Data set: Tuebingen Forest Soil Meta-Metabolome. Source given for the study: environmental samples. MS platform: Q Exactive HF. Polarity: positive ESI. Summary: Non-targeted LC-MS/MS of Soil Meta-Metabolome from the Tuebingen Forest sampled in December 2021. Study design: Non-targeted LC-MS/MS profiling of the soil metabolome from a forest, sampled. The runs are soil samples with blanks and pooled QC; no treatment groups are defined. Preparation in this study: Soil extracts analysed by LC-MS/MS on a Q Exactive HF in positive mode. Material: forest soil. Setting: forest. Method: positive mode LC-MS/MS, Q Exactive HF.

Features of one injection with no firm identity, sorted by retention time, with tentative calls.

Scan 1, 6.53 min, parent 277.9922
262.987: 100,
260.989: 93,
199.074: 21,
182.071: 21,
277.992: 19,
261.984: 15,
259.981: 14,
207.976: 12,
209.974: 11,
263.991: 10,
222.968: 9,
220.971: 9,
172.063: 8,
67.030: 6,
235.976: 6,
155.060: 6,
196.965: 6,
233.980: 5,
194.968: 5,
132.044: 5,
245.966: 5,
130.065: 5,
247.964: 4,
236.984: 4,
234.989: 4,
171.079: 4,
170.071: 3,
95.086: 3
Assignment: C11H9BrN3O+; most likely C11H8BrN3O as [M+H]+. No structure assigned.
Assigned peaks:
277.992 C11H9BrN3O+ precursor
260.989 C11H8BrN3+•
259.981 C11H7BrN3+ (loss of H2O)
245.966 C10H5BrN3+ (loss of CH4O)
220.971 C9H6BrN2+ (loss of C2H3NO)
207.976 C9H7BrN+ (loss of C2H2N2O)
199.074 C11H9N3O+•
182.071 C11H8N3+ (loss of HBrO)
155.060 C10H7N2+
132.044 C8H6NO+
130.065 C9H8N+
67.030 C3H3N2+

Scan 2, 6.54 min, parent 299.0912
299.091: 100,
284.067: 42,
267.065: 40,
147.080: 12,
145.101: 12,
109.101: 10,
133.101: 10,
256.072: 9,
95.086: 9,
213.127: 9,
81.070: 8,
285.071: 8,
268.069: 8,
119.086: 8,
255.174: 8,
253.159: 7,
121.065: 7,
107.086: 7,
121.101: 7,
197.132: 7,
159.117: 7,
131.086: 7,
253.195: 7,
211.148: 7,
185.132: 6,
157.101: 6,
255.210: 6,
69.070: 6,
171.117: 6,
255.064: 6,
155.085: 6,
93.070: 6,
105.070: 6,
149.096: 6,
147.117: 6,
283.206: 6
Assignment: C17H15O5+; most likely C17H14O5 as [M+H]+. No structure assigned.

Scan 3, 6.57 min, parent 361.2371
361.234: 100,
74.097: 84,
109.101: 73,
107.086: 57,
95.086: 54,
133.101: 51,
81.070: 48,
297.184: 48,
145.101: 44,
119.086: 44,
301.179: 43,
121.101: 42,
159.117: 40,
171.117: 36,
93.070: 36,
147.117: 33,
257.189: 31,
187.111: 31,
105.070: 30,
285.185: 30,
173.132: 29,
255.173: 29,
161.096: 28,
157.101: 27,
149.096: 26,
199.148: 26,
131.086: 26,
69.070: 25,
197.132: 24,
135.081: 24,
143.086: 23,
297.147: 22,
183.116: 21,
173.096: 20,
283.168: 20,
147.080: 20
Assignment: Small ions: 143.086 C11H11+, 135.081 C9H11O+, 119.086 C9H11+, 109.101 C8H13+, 107.086 C8H11+, 105.070 C8H9+, 95.086 C7H11+, 93.070 C7H9+, 81.070 C6H9+, 74.097 C4H12N+. No confident formula. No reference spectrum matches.

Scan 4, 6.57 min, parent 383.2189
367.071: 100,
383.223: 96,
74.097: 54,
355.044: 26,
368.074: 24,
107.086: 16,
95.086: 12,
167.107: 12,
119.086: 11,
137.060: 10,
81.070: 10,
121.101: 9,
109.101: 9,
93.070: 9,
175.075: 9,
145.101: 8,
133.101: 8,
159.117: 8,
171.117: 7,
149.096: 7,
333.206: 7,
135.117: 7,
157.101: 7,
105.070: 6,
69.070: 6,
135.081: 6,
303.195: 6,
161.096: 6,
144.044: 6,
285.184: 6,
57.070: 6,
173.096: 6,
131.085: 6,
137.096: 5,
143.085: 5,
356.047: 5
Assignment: Small ions: 173.096 C12H13O+, 144.044 C9H6NO+, 143.085 C11H11+, 137.096 C9H13O+, 135.081 C9H11O+, 119.086 C9H11+, 109.101 C8H13+, 107.086 C8H11+, 105.070 C8H9+, 95.086 C7H11+, 93.070 C7H9+, 81.070 C6H9+, 74.097 C4H12N+. No confident formula. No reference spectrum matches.

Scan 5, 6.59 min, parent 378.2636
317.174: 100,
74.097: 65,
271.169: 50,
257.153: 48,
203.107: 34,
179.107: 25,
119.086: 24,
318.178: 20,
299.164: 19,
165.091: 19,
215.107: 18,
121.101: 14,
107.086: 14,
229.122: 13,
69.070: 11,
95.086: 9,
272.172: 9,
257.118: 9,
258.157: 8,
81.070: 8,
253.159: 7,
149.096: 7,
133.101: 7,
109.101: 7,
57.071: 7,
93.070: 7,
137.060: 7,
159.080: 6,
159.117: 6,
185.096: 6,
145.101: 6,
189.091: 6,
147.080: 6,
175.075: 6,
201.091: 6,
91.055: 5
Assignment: Tentative composition C22H36NO4+. Much of the strong signal is not assigned to this ion.

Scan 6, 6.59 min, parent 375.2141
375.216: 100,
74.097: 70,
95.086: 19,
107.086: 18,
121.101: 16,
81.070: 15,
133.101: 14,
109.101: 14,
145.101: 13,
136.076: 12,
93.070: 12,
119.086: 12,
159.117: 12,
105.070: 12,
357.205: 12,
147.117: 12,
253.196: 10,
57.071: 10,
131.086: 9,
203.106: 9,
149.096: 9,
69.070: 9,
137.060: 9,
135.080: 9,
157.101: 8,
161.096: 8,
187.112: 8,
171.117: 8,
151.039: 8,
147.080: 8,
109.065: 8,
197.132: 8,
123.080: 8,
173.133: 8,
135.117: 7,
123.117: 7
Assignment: C20H32NaO5+; most likely C20H32O5 as [M+Na]+. No structure assigned.
Assigned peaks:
375.216 C20H32NaO5+ precursor
357.205 C20H30NaO4+ (loss of H2O)
253.196 C19H25+
203.106 C13H15O2+
197.132 C15H17+
187.112 C13H15O+
161.096 C11H13O+
151.039 C8H7O3+
137.060 C8H9O2+
135.080 C9H11O+
123.117 C9H15+
123.080 C8H11O+
119.086 C9H11+
109.101 C8H13+
109.065 C7H9O+
107.086 C8H11+
105.070 C8H9+
95.086 C7H11+
93.070 C7H9+
81.070 C6H9+
69.070 C5H9+
57.071 C4H9+

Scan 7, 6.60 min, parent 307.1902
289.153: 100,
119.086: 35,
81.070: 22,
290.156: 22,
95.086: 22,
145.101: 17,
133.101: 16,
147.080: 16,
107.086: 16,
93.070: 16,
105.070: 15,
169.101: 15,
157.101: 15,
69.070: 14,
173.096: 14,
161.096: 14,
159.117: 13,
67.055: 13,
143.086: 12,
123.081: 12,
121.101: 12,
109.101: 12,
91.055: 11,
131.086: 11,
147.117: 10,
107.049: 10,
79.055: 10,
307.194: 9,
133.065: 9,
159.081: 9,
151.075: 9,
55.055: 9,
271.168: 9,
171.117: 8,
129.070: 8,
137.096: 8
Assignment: The ion is C18H27O4+.
Chance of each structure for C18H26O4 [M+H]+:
0.07 CCC1C=CC(=O)C1C=CC(O)CC=CCCCCC(=O)O
0.06 CCC1C(=O)C=CC1C=CC(O)CC=CCCCCC(=O)O
0.06 CCC=CCC1C(=O)C=CC1C=CC(O)CCCCC(=O)O
0.05 CCC=CCC(O)C=CC1C=CC(=O)C1CCCCC(=O)O
0.03 CCC=CCC1=C(C=CC(O)CCCCC(=O)O)C(=O)CC1
0.73 none of these
Assigned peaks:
307.194 C18H27O4+ precursor
173.096 C12H13O+
161.096 C11H13O+
159.081 C11H11O+
151.075 C9H11O2+
143.086 C11H11+
137.096 C9H13O+
133.065 C9H9O+
129.070 C10H9+
123.081 C8H11O+
119.086 C9H11+
109.101 C8H13+
107.086 C8H11+
107.049 C7H7O+
105.070 C8H9+
95.086 C7H11+
93.070 C7H9+
91.055 C7H7+
81.070 C6H9+
79.055 C6H7+
69.070 C5H9+
67.055 C5H7+
55.055 C4H7+

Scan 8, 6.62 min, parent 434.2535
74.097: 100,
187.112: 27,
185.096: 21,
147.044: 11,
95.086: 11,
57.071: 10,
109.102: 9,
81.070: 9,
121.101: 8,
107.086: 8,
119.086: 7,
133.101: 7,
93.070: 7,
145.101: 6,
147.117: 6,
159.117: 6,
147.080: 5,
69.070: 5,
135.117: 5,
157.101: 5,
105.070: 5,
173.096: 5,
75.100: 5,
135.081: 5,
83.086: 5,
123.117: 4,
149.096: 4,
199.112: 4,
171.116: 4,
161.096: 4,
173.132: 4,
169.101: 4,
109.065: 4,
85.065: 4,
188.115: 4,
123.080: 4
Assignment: Tentative composition C24H36NO6+.
Assigned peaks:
199.112 C14H15O+
187.112 C13H15O+
185.096 C13H13O+
173.096 C12H13O+
161.096 C11H13O+
147.044 C9H7O2+
135.081 C9H11O+
123.117 C9H15+
119.086 C9H11+
109.102 C8H13+
107.086 C8H11+
105.070 C8H9+
95.086 C7H11+
93.070 C7H9+
83.086 C6H11+
81.070 C6H9+
69.070 C5H9+
57.071 C4H9+

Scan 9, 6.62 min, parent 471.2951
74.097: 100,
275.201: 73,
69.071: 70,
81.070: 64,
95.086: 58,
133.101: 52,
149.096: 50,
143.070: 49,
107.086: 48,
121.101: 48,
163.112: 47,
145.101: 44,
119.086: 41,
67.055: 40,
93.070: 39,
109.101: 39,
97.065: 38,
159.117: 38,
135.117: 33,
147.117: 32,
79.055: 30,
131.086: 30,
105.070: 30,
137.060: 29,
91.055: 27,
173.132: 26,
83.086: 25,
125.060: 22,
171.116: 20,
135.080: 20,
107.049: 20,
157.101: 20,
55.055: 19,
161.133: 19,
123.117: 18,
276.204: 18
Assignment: Small ions: 163.112 C11H15O+, 161.133 C12H17+, 143.070 C7H11O3+, 135.080 C9H11O+, 125.060 C7H9O2+, 123.117 C9H15+, 119.086 C9H11+, 109.101 C8H13+, 107.086 C8H11+, 107.049 C7H7O+, 105.070 C8H9+, 97.065 C6H9O+, 95.086 C7H11+, 93.070 C7H9+, 91.055 C7H7+, 83.086 C6H11+, 81.070 C6H9+, 79.055 C6H7+. Often a marker: 91.055 (benzyl or tropylium); isomers are possible. No confident formula. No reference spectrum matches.

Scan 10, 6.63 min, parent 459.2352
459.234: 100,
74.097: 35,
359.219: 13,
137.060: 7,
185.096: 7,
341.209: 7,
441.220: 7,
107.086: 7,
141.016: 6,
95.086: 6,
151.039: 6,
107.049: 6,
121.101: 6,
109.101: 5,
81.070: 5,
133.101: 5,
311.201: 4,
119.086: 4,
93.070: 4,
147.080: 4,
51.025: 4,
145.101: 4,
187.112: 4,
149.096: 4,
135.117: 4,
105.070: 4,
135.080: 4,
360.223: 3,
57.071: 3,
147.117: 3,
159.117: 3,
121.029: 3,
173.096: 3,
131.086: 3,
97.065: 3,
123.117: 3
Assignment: Tentative composition C24H36NaO7+. This ion alone may not settle the call.
Assigned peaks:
459.234 C24H36NaO7+ precursor
359.219 C20H32NaO4+
341.209 C20H30NaO3+
311.201 C21H27O2+
187.112 C13H15O+
185.096 C13H13O+
173.096 C12H13O+
151.039 C8H7O3+
141.016 C4H6NaO4+
137.060 C8H9O2+
135.080 C9H11O+
123.117 C9H15+
121.029 C7H5O2+
119.086 C9H11+
109.101 C8H13+
107.086 C8H11+
107.049 C7H7O+
105.070 C8H9+
97.065 C6H9O+
95.086 C7H11+
93.070 C7H9+
81.070 C6H9+
57.071 C4H9+

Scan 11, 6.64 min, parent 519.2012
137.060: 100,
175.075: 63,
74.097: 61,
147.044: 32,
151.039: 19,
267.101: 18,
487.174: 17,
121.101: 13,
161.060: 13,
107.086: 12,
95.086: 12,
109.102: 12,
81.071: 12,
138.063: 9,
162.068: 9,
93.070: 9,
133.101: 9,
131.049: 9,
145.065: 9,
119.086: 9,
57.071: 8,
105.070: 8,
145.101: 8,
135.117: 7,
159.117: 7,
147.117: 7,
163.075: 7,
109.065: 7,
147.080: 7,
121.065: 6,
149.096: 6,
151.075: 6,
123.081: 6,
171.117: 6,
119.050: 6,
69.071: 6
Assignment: Tentative composition C30H31O8+.
Assigned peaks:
487.174 C29H27O7+ (loss of CH4O)
267.101 C17H15O3+
175.075 C11H11O2+
163.075 C10H11O2+
161.060 C10H9O2+
151.075 C9H11O2+
151.039 C8H7O3+
147.044 C9H7O2+
145.065 C10H9O+
137.060 C8H9O2+
131.049 C9H7O+
123.081 C8H11O+
121.065 C8H9O+
119.086 C9H11+
119.050 C8H7O+
109.102 C8H13+
109.065 C7H9O+
107.086 C8H11+
105.070 C8H9+
95.086 C7H11+
93.070 C7H9+
81.071 C6H9+
69.071 C5H9+
57.071 C4H9+

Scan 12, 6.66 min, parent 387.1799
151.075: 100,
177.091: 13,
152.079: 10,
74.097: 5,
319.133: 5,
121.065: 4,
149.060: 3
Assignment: Tentatively Arctigenin methyl ether, COc1ccc(CC2COC(=O)C2Cc2ccc(OC)c(OC)c2)cc1OC (C22H26O6, [M+H]+).
Chance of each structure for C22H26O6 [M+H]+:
0.52 Arctigenin methyl ether, COc1ccc(CC2COC(=O)C2Cc2ccc(OC)c(OC)c2)cc1OC
0.48 none of these
Assigned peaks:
319.133 C21H19O3+ (loss of CH8O3)
177.091 C11H13O2+
151.075 C9H11O2+

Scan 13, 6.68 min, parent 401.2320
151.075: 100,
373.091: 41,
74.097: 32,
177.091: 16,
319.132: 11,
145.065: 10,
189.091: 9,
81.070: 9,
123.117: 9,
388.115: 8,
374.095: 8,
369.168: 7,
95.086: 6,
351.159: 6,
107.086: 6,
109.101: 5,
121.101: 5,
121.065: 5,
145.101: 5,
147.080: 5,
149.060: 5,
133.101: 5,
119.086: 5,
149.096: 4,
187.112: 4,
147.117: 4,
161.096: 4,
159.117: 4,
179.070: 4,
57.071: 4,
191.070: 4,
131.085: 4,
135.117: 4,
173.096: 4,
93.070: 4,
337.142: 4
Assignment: Tentative composition C24H33O5+.
Chance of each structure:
0.17 COCC(Cc1ccc(OC)c(OC)c1)C(COC)Cc1ccc(OC)c(OC)c1 as [M+H-H2O]+
0.04 CC(=O)OCC(=O)C1CCC2C3CC(CO)C4=CC(=O)C=CC4(C)C3CCC12C as [M+H]+
0.79 none of these
Assigned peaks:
189.091 C12H13O2+
187.112 C13H15O+
177.091 C11H13O2+
151.075 C9H11O2+
149.060 C9H9O2+
145.065 C10H9O+
123.117 C9H15+
121.065 C8H9O+
119.086 C9H11+
109.101 C8H13+
107.086 C8H11+
95.086 C7H11+
81.070 C6H9+

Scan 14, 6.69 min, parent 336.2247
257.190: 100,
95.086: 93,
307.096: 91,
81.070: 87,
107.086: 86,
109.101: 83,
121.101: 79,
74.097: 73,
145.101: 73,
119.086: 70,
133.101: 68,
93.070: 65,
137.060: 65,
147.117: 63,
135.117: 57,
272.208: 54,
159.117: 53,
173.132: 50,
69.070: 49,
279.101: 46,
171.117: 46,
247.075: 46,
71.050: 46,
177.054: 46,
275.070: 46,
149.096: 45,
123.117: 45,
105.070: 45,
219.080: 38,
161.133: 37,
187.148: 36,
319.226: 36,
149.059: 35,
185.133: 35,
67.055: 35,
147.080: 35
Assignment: C20H31O4+; most likely C20H30O4 as [M+H]+. No structure assigned. What was isolated is the M+1 isotope of that ion.

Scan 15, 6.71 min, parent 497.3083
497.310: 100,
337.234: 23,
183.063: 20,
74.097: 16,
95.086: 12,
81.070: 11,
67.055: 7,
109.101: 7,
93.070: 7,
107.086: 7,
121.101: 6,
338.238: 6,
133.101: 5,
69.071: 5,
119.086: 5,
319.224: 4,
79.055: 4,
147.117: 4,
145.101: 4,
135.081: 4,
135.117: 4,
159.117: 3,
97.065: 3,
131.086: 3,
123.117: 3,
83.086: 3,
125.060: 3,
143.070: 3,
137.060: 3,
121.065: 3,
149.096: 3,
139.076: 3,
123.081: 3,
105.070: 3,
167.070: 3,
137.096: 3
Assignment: Small ions: 167.070 C9H11O3+, 139.076 C8H11O2+, 137.096 C9H13O+, 135.081 C9H11O+, 125.060 C7H9O2+, 123.117 C9H15+, 123.081 C8H11O+, 121.065 C8H9O+, 119.086 C9H11+, 109.101 C8H13+, 107.086 C8H11+, 105.070 C8H9+, 97.065 C6H9O+, 95.086 C7H11+, 93.070 C7H9+, 83.086 C6H11+, 81.070 C6H9+, 79.055 C6H7+. No confident formula. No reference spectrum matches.

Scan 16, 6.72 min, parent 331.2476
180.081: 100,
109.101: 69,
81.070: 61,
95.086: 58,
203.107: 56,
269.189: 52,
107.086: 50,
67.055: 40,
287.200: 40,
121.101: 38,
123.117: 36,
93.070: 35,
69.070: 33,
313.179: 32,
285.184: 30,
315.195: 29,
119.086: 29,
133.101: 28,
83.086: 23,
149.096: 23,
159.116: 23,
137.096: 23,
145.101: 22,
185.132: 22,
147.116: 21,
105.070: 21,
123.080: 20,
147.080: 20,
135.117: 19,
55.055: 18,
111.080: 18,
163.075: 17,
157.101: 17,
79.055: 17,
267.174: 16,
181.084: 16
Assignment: The ion is C18H35O5+. This ion alone may not settle the call.
Assigned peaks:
163.075 C10H11O2+
137.096 C9H13O+
123.117 C9H15+
123.080 C8H11O+
119.086 C9H11+
111.080 C7H11O+
109.101 C8H13+
107.086 C8H11+
105.070 C8H9+
95.086 C7H11+
93.070 C7H9+
83.086 C6H11+
81.070 C6H9+
79.055 C6H7+
69.070 C5H9+
67.055 C5H7+
55.055 C4H7+
